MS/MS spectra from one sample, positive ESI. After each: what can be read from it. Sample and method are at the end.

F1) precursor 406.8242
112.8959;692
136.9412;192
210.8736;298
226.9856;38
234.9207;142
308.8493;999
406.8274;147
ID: Reads as inorganic or metal-containing ion. RT 25 s.

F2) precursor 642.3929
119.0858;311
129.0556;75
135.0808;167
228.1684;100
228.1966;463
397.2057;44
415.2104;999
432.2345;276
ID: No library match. Candidate ion formulas, none certain: C32H56N3O10+ 0.11. By mass alone: 129.0556 C6H9O3+, 119.0858 C9H11+. RT 39 s.

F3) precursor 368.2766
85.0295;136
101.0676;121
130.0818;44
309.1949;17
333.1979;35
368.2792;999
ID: Ion formula probably C21H38NO4+. RT 41 s.

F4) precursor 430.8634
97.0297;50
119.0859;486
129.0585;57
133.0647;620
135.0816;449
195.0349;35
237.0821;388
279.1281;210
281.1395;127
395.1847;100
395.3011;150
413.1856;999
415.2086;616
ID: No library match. No confident formula. By mass alone: 135.0816 C9H11O+, 119.0859 C9H11+. RT 41 s.

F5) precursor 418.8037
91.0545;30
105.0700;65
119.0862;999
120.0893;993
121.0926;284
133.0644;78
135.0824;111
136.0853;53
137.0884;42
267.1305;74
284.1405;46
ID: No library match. No confident formula. By mass alone: 119.0862 C9H11+, 105.0700 C8H9+. RT 45 s.

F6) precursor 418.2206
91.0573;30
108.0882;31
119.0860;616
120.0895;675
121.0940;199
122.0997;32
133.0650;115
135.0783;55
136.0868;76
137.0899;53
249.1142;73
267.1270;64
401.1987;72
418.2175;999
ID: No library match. No confident formula. Neutral losses: NH3 to 401.1987. By mass alone: 136.0868 C7H10N3+, 119.0860 C9H11+. RT 46 s.

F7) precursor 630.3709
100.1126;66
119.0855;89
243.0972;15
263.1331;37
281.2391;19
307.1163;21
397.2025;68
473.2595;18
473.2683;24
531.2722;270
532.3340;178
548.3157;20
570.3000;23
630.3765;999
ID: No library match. No confident formula. By mass alone: 119.0855 C9H11+, 100.1126 C6H14N+. RT 126 s.

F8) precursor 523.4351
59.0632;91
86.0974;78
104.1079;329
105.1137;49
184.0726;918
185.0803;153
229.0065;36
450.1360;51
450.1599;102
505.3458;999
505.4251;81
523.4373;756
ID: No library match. No confident formula. By mass alone: 104.1079 C5H14NO+, 86.0974 C5H12N+. RT 133 s.

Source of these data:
Organism or sample type: Homo sapiens
Method: positive mode
Clinical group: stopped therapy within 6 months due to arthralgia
Material: serum
Time: 3 months
Treatment: aromatase inhibitor therapy
Dataset: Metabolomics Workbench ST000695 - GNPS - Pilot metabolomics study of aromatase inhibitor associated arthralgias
